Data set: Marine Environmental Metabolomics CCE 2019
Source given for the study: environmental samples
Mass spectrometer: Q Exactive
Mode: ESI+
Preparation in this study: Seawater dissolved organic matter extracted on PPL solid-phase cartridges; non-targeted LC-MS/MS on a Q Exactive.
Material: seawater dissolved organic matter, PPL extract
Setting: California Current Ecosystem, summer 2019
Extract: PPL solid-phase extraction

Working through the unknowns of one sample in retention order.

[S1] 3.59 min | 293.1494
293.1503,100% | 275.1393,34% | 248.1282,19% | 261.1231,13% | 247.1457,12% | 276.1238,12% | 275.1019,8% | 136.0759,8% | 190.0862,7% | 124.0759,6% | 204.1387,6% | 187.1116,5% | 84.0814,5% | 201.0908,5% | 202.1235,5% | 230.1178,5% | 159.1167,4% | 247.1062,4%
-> Ion C15H21N2O4+, likely [M+H]+ of C15H20N2O4; structure open.
Assigned peaks: 84.0814 = C5H10N+; 124.0759 = C7H10NO+ (C8H11NO3 lost); 136.0759 = C8H10NO+ (C7H11NO3 lost); 159.1167 = C12H15+ (C3H6N2O4 lost); 187.1116 = C13H15O+ (C2H6N2O3 lost); 190.0862 = C11H12NO2+ (C4H9NO2 lost); 201.0908 = C13H13O2+ (C2H8N2O2 lost); 202.1235 = C13H16NO+ (C2H5NO3 lost); 204.1387 = C13H18NO+ (C2H3NO3 lost); 230.1178 = C14H16NO2+ (CH5NO2 lost); 247.1457 = C14H19N2O2+ (CH2O2 lost); 248.1282 = C14H18NO3+ (CH3NO lost); 261.1231 = C14H17N2O3+ (CH4O lost); 275.1393 = C15H19N2O3+ (H2O lost); 276.1238 = C15H18NO4+ (NH3 lost); 293.1503 = C15H21N2O4+ precursor
Candidates for C15H20N2O4 [M+H]+, with the chance of each: Bripiodionen, CC(C)C1OC(=C2C(=O)C(CC(N)=O)N=C2O)C=CC1C, p=6%; Epiderstatin, CC1CC(C)C(O)=NC1=CC(=O)CC1CC(=O)N=C(O)C1, p=5%; other, p=89%

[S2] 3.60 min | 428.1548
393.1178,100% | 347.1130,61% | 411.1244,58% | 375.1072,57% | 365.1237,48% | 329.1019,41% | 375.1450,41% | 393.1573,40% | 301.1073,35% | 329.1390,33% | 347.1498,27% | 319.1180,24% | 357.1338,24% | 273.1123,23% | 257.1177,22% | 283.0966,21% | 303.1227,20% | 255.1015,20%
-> Ion C19H26NO10+, likely [M+NH4]+ of C19H22O10; structure open.
Assigned peaks: 255.1015 = C16H15O3+ (C3H11NO7 lost); 257.1177 = C16H17O3+ (C3H9NO7 lost); 273.1123 = C16H17O4+ (C3H9NO6 lost); 283.0966 = C17H15O4+ (C2H11NO6 lost); 301.1073 = C17H17O5+ (C2H9NO5 lost); 303.1227 = C17H19O5+ (C2H7NO5 lost); 319.1180 = C17H19O6+ (C2H7NO4 lost); 329.1019 = C18H17O6+ (CH9NO4 lost); 347.1130 = C18H19O7+ (CH7NO3 lost); 365.1237 = C18H21O8+ (CH5NO2 lost)

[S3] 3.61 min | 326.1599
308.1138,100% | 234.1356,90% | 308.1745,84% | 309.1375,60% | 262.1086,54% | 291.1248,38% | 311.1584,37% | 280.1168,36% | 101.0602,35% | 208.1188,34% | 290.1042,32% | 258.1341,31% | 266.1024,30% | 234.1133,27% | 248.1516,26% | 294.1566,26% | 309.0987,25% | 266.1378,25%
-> Tentative composition C16H24NO6+. A better scan would help confirm this.

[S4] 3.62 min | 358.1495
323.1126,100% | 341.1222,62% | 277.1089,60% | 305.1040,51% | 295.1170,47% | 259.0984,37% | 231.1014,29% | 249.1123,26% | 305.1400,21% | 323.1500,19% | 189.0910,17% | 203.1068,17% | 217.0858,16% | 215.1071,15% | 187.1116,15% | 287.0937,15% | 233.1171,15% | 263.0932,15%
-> Ion C16H24NO8+, likely [M+NH4]+ of C16H20O8; structure open.

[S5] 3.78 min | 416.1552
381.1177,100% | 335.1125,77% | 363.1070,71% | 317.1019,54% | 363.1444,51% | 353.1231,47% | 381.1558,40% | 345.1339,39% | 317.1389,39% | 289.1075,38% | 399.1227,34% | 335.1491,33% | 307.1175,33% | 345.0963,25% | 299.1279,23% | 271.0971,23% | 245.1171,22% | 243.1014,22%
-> Ion C18H26NO10+, likely [M+NH4]+ of C18H22O10; structure open.
Assigned peaks: 243.1014 = C15H15O3+ (C3H11NO7 lost); 245.1171 = C15H17O3+ (C3H9NO7 lost); 271.0971 = C16H15O4+ (C2H11NO6 lost); 289.1075 = C16H17O5+ (C2H9NO5 lost); 317.1019 = C17H17O6+ (CH9NO4 lost); 335.1125 = C17H19O7+ (CH7NO3 lost); 353.1231 = C17H21O8+ (CH5NO2 lost)

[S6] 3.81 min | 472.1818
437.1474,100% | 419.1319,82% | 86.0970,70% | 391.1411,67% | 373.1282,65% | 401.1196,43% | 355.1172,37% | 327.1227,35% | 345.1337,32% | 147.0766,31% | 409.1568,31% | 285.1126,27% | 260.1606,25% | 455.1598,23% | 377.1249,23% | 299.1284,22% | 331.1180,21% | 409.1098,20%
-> The ion is C21H30NO11+.

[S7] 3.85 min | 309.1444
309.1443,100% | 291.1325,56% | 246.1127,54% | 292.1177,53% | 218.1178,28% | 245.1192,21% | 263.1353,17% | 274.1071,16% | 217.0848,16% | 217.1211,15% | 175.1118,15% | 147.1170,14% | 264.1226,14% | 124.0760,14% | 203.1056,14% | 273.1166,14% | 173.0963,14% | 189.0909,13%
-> The ion is C15H21N2O5+.
Assigned peaks: 124.0760 = C7H10NO+ (C8H11NO4 lost); 147.1170 = C11H15+ (C4H6N2O5 lost); 173.0963 = C12H13O+ (C3H8N2O4 lost); 175.1118 = C12H15O+ (C3H6N2O4 lost); 189.0909 = C12H13O2+ (C3H8N2O3 lost); 218.1178 = C13H16NO2+ (C2H5NO3 lost); 246.1127 = C14H16NO3+ (CH5NO2 lost); 274.1071 = C15H16NO4+ (H2O + NH3 lost); 309.1443 = C15H21N2O5+ precursor

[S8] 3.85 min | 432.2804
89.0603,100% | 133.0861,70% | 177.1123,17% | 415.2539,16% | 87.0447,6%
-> Likely Nonaethylene glycol, OCCOCCOCCOCCOCCOCCOCCOCCOCCO (C18H38O10, [M+NH4]+). Likely class: Organooxygen compounds.
Assigned peaks: 87.0447 = C4H7O2+; 89.0603 = C4H9O2+ (piece *CCOCCO); 177.1123 = C8H17O4+ (piece *CCOCCOCCOCCO); 415.2539 = C18H39O10+ (NH3 lost)
Candidates for C18H38O10 [M+NH4]+, with the chance of each: Nonaethylene glycol, OCCOCCOCCOCCOCCOCCOCCOCCOCCO, p=88%; other, p=12%
